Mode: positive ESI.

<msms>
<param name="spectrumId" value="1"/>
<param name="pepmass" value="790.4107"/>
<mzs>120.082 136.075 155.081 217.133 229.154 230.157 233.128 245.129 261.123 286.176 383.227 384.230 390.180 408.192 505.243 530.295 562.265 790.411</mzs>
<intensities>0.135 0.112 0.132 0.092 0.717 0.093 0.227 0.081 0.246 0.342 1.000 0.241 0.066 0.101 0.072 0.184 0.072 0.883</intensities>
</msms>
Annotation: Likely CCC(C)C(NC(=O)C1CCCN1C(=O)CNC(=O)C1CCCN1C(=O)C(Cc1ccccc1)NC(=O)C1CCCN1C(=O)C(N)Cc1ccc(O)cc1)C(=O)O or a close isomer (C41H55N7O9, [M+H]+). Elutes at 3.9 min.
Assigned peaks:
- 120.082: C8H10N+
- 136.075: C8H10NO+
- 155.081: C7H11N2O2+
- 217.133: C13H17N2O+
- 229.154: C11H21N2O3+
- 233.128: C13H17N2O2+
- 245.129: C14H17N2O2+
- 261.123: C14H17N2O3+
- 790.411: C41H56N7O9+ (precursor)
Possible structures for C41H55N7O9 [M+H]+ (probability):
- CCC(C)C(NC(=O)C1CCCN1C(=O)CNC(=O)C1CCCN1C(=O)C(Cc1ccccc1)NC(=O)C1CCCN1C(=O)C(N)Cc1ccc(O)cc1)C(=O)O, p=0.71
- not listed, p=0.29

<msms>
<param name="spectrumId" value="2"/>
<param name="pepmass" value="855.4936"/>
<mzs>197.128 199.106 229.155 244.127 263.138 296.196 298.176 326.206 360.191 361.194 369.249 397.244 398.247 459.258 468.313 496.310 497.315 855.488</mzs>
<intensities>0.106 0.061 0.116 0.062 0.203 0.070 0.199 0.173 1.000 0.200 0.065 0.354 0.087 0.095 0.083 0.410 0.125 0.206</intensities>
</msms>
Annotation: Tentatively CC(C)C(NC(=O)C(NC(=O)C1CCCN1C(=O)C(N)C(C)O)C(C)C)C(=O)NC(C(=O)N1CCCC1C(=O)N1CCCC1C(=O)NC(Cc1ccccc1)C(=O)O)C(C)C or a related isomer (C43H66N8O10, [M+H]+). Elutes at 4.0 min.
Possible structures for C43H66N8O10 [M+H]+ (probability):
- CC(C)C(NC(=O)C(NC(=O)C1CCCN1C(=O)C(N)C(C)O)C(C)C)C(=O)NC(C(=O)N1CCCC1C(=O)N1CCCC1C(=O)NC(Cc1ccccc1)C(=O)O)C(C)C, p=0.59
- not listed, p=0.41

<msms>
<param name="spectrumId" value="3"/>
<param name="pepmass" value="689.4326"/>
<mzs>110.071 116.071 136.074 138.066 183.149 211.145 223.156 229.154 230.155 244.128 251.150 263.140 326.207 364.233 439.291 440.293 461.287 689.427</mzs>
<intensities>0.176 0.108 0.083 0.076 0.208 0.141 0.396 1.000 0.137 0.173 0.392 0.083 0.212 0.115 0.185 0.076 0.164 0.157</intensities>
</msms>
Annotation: Ion C34H57N8O7+, likely [M+H]+ of C34H56N8O7; structure open. Elutes at 4.0 min.
Assigned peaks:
- 110.071: C5H8N3+
- 116.071: C5H10NO2+
- 138.066: C6H8N3O+
- 183.149: C10H19N2O+
- 211.145: C11H19N2O2+
- 263.140: C14H19N2O3+
- 689.427: C34H57N8O7+ (precursor)
Possible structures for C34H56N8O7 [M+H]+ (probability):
- CC(C)CC(NC(=O)C1CCCN1C(=O)C(CC(C)C)NC(=O)C1CCCN1C(=O)C(CC(C)C)NC(=O)C(N)Cc1cnc[nH]1)C(=O)O, p=0.28
- not listed, p=0.72

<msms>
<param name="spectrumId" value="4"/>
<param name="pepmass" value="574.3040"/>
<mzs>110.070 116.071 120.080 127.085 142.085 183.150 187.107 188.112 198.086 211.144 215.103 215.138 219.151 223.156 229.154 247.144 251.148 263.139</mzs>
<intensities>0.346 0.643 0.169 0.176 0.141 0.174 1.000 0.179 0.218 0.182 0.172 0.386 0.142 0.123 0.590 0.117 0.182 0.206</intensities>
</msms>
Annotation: Fragments with one fitting formula: 116.071 C5H10NO2+. No formula scored well. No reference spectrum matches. Elutes at 4.0 min.

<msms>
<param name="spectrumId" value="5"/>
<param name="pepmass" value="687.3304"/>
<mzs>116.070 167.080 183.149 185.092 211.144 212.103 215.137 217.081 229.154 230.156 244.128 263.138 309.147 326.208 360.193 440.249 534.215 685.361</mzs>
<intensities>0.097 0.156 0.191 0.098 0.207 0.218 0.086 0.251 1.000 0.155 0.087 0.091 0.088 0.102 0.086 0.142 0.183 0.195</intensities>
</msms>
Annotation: Fragments with one fitting formula: 116.070 C5H10NO2+. No formula scored well. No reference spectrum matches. Elutes at 3.8 min.

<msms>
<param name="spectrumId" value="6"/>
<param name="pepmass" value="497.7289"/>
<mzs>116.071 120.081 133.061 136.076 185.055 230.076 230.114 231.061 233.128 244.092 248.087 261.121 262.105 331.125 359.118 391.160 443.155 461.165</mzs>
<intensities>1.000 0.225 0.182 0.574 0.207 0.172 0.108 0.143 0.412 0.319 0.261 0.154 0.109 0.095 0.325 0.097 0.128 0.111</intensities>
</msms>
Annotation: Fragments with one fitting formula: 116.071 C5H10NO2+. No formula scored well. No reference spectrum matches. Elutes at 3.8 min.

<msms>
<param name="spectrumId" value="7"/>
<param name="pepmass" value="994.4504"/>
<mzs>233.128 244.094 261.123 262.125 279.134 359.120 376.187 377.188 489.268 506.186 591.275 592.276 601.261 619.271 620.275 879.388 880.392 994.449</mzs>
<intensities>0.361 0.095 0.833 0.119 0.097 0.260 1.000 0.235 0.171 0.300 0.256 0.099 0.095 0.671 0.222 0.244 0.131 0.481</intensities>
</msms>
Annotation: Ion formula probably C47H64N9O15+. Elutes at 3.8 min.

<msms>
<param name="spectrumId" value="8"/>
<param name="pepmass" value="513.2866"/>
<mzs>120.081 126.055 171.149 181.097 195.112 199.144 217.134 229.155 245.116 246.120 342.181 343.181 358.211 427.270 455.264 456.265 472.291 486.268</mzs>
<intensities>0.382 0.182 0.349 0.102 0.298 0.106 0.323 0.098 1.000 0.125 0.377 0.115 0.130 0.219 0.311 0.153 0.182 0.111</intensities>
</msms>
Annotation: No formula scored well. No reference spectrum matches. Elutes at 3.9 min.

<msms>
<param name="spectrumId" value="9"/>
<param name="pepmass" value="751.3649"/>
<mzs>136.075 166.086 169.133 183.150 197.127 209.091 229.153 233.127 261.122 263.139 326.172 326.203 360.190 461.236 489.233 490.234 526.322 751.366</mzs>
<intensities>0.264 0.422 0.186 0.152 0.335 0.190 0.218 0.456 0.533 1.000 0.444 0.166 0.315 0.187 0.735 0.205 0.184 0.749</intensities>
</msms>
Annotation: Likely CC(C)C(NC(=O)C1CCCN1C(=O)C(N)Cc1ccc(O)cc1)C(=O)NC(CCC(=O)O)C(=O)N1CCCC1C(=O)NC(Cc1ccccc1)C(=O)O or a close isomer (C38H50N6O10, [M+H]+). Elutes at 3.7 min.
Assigned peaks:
- 136.075: C8H10NO+
- 166.086: C9H12NO2+
- 169.133: C9H17N2O+
- 183.150: C10H19N2O+
- 229.153: C11H21N2O3+
- 263.139: C14H19N2O3+
- 326.203: C11H28N5O6+
- 751.366: C38H51N6O10+ (precursor)
Possible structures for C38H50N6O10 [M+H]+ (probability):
- CC(C)C(NC(=O)C1CCCN1C(=O)C(N)Cc1ccc(O)cc1)C(=O)NC(CCC(=O)O)C(=O)N1CCCC1C(=O)NC(Cc1ccccc1)C(=O)O, p=0.76
- not listed, p=0.24

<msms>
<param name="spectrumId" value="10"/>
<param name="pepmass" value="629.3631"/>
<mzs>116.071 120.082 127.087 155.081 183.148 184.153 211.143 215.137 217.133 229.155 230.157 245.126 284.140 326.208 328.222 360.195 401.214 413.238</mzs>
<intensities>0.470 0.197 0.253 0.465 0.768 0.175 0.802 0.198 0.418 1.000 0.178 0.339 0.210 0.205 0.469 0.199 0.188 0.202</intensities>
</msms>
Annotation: Tentatively CCC(C)C(NC(=O)C1CCCN1C(=O)C(Cc1ccccc1)NC(=O)C1CCCN1C(=O)CN)C(=O)NC(C(=O)O)C(C)C or a related isomer (C32H48N6O7, [M+H]+). Elutes at 4.0 min.
Assigned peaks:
- 116.071: C5H10NO2+
- 120.082: C8H10N+
- 127.087: C6H11N2O+
- 155.081: C7H11N2O2+
- 211.143: C11H19N2O2+
- 217.133: C13H17N2O+
- 229.155: C11H21N2O3+
- 284.140: C16H18N3O2+
- 413.238: C19H33N4O6+
Possible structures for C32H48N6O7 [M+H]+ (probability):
- CCC(C)C(NC(=O)C1CCCN1C(=O)C(Cc1ccccc1)NC(=O)C1CCCN1C(=O)CN)C(=O)NC(C(=O)O)C(C)C, p=0.33
- CC(C)CC(NC(=O)C1CCCN1C(=O)C(Cc1ccccc1)NC(=O)C1CCCN1C(=O)CN)C(=O)NC(C(=O)O)C(C)C (in silico), p=0.04
- not listed, p=0.63

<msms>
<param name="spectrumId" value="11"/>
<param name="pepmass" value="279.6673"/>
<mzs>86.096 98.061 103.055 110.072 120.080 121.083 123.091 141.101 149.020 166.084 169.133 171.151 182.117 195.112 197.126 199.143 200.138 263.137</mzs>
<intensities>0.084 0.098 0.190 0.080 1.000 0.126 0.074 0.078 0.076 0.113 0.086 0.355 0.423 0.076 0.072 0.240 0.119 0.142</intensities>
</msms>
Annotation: No formula scored well. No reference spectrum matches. Elutes at 3.6 min.

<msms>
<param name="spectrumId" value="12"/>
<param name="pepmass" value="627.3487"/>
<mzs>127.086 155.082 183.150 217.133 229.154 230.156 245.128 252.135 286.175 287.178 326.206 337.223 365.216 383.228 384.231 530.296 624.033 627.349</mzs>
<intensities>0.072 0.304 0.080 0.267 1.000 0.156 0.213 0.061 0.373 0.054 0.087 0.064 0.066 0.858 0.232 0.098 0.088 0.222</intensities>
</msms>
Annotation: Likely Isoleucine, L-prolyl-phenylalanyl-prolylglycyl-prolyl-, CCC(C)C(NC(=O)C1CCCN1C(=O)CNC(=O)C1CCCN1C(=O)C(Cc1ccccc1)NC(=O)C1CCCN1)C(=O)O or a close isomer (C32H46N6O7, [M+H]+). Elutes at 3.6 min.
Assigned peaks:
- 127.086: C6H11N2O+
- 155.082: C7H11N2O2+
- 183.150: C10H19N2O+
- 217.133: C13H17N2O+
- 229.154: C11H21N2O3+
- 252.135: C12H18N3O3+
- 530.296: C27H40N5O6+
- 627.349: C32H47N6O7+ (precursor)
Possible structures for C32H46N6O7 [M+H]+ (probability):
- Isoleucine, L-prolyl-phenylalanyl-prolylglycyl-prolyl-, CCC(C)C(NC(=O)C1CCCN1C(=O)CNC(=O)C1CCCN1C(=O)C(Cc1ccccc1)NC(=O)C1CCCN1)C(=O)O, p=0.70
- CC(C)CC(NC(=O)C1CCCN1C(=O)CNC(=O)C1CCCN1C(=O)C(Cc1ccccc1)NC(=O)C1CCCN1)C(=O)O (in silico), p=0.03
- not listed, p=0.27

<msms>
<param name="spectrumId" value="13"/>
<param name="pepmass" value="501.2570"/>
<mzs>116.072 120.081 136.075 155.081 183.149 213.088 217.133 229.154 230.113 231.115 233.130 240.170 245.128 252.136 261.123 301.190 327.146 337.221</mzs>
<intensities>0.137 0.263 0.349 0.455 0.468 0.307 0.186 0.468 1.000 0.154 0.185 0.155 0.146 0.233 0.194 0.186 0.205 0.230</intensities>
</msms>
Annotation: Fragments with one fitting formula: 116.072 C5H10NO2+. No formula scored well. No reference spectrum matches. Elutes at 3.8 min.

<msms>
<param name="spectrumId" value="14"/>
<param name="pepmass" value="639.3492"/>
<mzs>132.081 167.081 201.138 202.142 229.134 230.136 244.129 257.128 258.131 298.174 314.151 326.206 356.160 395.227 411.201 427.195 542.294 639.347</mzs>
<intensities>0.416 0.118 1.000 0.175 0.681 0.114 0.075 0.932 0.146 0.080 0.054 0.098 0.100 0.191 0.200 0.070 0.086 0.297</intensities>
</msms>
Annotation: Ion C33H47N6O7+, likely [M+H]+ of C33H46N6O7; structure open. Elutes at 3.9 min.
Assigned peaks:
- 132.081: C9H10N+
- 167.081: C8H11N2O2+
- 201.138: C13H17N2+
- 229.134: C14H17N2O+
- 244.129: C10H18N3O4+
- 257.128: C15H17N2O2+
- 542.294: C28H40N5O6+
- 639.347: C33H47N6O7+ (precursor)

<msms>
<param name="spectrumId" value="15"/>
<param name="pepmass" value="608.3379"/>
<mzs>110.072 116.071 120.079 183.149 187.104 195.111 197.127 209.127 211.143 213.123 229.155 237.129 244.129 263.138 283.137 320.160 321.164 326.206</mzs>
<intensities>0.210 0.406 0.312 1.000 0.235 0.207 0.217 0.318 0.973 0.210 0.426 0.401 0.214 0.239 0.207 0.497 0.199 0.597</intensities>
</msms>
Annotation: Ion C28H46N7O8+, likely [M+H]+ of C28H45N7O8; structure open. Elutes at 3.6 min.
Assigned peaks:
- 110.072: C5H8N3+
- 116.071: C5H10NO2+
- 183.149: C10H19N2O+
- 209.127: C11H17N2O2+
- 211.143: C11H19N2O2+
- 213.123: C10H17N2O3+
- 229.155: C11H21N2O3+

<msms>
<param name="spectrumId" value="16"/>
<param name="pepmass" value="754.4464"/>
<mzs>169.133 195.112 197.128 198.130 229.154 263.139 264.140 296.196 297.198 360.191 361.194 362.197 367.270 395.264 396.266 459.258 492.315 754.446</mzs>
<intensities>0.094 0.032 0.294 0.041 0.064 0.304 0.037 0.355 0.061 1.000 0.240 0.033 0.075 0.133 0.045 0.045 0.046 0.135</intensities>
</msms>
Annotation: Ion C39H60N7O8+, likely [M+H]+ of C39H59N7O8; structure open. Class: Polypeptides. Elutes at 4.0 min.
Assigned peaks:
- 169.133: C9H17N2O+
- 197.128: C10H17N2O2+
- 229.154: C11H21N2O3+
- 263.139: C14H19N2O3+
- 754.446: C39H60N7O8+ (precursor)
Possible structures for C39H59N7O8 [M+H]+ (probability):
- CC(C)C(N)C(=O)N1CCCC1C(=O)NC(C(=O)NC(C(=O)N1CCCC1C(=O)N1CCCC1C(=O)NC(Cc1ccccc1)C(=O)O)C(C)C)C(C)C (in silico), p=0.12
- not listed, p=0.88

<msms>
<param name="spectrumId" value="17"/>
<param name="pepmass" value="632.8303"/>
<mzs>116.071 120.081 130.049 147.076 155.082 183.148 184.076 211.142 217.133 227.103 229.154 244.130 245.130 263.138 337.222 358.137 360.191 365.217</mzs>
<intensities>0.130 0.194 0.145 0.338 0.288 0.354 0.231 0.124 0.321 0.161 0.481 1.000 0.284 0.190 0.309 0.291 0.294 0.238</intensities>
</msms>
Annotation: Fragments with one fitting formula: 116.071 C5H10NO2+. No formula scored well. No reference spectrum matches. Elutes at 3.8 min.

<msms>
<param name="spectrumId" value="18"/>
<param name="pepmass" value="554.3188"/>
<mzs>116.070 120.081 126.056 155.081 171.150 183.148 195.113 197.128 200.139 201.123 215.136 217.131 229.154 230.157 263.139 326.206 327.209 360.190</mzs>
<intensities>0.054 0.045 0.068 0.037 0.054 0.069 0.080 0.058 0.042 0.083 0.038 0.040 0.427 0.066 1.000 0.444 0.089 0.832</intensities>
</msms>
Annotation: Ion C26H44N5O8+, likely [M+H]+ of C26H43N5O8; structure open. This scan alone may not settle the call. Elutes at 3.7 min.
Assigned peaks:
- 116.070: C5H10NO2+
- 120.081: C8H10N+
- 126.056: C6H8NO2+
- 171.150: C9H19N2O+
- 183.148: C10H19N2O+
- 195.113: C10H15N2O2+
- 197.128: C10H17N2O2+
- 200.139: C9H18N3O2+
- 201.123: C9H17N2O3+
- 229.154: C11H21N2O3+
- 263.139: C14H19N2O3+
Possible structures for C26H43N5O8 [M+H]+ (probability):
- CCC(C)C(NC(=O)C1CCCN1C(=O)C1CCCN1C(=O)C(NC(=O)C(N)CC(=O)O)C(C)CC)C(=O)O (in silico), p=0.07
- CCC(C)C(NC(=O)C(N)CC(=O)O)C(=O)N1CCCC1C(=O)N1CCCC1C(=O)NC(CC(C)C)C(=O)O (in silico), p=0.03
- not listed, p=0.90

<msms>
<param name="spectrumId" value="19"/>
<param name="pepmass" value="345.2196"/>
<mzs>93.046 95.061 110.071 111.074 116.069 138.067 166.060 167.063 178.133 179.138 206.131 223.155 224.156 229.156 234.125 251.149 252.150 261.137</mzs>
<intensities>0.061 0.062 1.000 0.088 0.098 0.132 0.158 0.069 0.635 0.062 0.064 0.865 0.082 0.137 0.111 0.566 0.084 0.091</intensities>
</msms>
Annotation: Probably not a sample metabolite as such: magnesium adduct ion, MgC13H34N2O5Na+. Elutes at 3.9 min.

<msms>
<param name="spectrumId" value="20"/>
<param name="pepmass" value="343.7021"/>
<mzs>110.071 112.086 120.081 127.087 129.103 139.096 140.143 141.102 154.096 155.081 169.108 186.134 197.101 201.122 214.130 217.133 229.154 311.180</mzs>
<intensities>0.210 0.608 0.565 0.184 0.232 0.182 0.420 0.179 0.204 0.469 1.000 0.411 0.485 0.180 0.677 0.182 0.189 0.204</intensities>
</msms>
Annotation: Fragments with one fitting formula: 140.143 C9H18N+. No formula scored well. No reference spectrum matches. Elutes at 3.7 min.

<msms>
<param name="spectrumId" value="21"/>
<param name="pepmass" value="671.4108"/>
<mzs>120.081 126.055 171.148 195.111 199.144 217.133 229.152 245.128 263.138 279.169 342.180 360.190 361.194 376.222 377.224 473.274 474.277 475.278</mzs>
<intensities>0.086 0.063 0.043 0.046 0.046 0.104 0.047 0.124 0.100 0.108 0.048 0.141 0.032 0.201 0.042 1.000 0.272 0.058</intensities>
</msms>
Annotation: Tentatively CC(C)CC(NC(=O)C(Cc1ccccc1)NC(=O)C1CCCN1C(=O)C1CCCN1C(=O)C(NC(=O)C(N)C(C)C)C(C)C)C(=O)O or a related isomer (C35H54N6O7, [M+H]+). Class: Polypeptides. Elutes at 4.1 min.
Assigned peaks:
- 120.081: C8H10N+
- 126.055: C6H8NO2+
- 199.144: C10H19N2O2+
- 217.133: C13H17N2O+
- 245.128: C14H17N2O2+
Possible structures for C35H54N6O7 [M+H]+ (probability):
- CC(C)CC(NC(=O)C(Cc1ccccc1)NC(=O)C1CCCN1C(=O)C1CCCN1C(=O)C(NC(=O)C(N)C(C)C)C(C)C)C(=O)O, p=0.58
- CCC(C)C(NC(=O)C(Cc1ccccc1)NC(=O)C1CCCN1C(=O)C1CCCN1C(=O)C(NC(=O)C(N)C(C)C)C(C)C)C(=O)O (in silico), p=0.05
- not listed, p=0.37

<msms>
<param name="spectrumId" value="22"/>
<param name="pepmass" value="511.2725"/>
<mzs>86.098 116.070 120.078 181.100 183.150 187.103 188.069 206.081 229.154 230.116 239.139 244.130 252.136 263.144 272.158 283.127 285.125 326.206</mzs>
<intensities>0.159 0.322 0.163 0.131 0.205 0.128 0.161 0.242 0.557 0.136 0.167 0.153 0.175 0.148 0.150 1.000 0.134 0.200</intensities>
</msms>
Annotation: Ion formula probably C24H39N4O8+. This scan alone may not settle the call. Elutes at 4.1 min.
Assigned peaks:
- 86.098: C5H12N+
- 116.070: C5H10NO2+
- 181.100: C14H13+
- 183.150: C10H19N2O+
- 206.081: C11H12NO3+
- 229.154: C11H21N2O3+
- 230.116: C14H16NO2+
- 239.139: C12H19N2O3+
- 244.130: C10H18N3O4+
- 263.144: C19H19O+
- 326.206: C16H28N3O4+

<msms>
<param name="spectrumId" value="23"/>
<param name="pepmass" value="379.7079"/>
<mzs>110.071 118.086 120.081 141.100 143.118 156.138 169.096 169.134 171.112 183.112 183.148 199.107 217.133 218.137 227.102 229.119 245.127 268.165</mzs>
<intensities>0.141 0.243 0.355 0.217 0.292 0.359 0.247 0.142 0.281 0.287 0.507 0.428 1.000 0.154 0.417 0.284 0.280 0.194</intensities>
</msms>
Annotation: Fragments with one fitting formula: 118.086 C5H12NO2+. No formula scored well. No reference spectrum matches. Elutes at 3.7 min.

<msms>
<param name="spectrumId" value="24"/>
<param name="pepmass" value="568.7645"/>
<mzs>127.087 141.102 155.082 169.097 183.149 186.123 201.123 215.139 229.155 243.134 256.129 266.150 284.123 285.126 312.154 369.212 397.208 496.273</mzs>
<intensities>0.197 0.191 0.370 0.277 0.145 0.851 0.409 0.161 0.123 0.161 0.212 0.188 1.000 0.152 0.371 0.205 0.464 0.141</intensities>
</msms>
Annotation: No formula scored well. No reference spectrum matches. Elutes at 3.6 min.

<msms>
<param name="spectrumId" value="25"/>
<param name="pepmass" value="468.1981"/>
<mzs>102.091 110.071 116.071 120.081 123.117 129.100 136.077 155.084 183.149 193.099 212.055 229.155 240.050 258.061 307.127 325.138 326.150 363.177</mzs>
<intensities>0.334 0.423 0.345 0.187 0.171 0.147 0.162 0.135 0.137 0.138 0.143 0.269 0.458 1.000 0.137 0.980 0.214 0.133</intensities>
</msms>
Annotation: Fragments with one fitting formula: 116.071 C5H10NO2+. Tentative formulas, best first: C21H30N3O9+ (score 0.10, explains 100%). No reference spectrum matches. Elutes at 3.8 min.

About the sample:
Source given for the study: environmental samples
Acquired on: maXis
Preparation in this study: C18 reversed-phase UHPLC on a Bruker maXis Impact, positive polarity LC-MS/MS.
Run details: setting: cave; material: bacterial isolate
Project: Cave Bacteria Metabolic Profiling
Repository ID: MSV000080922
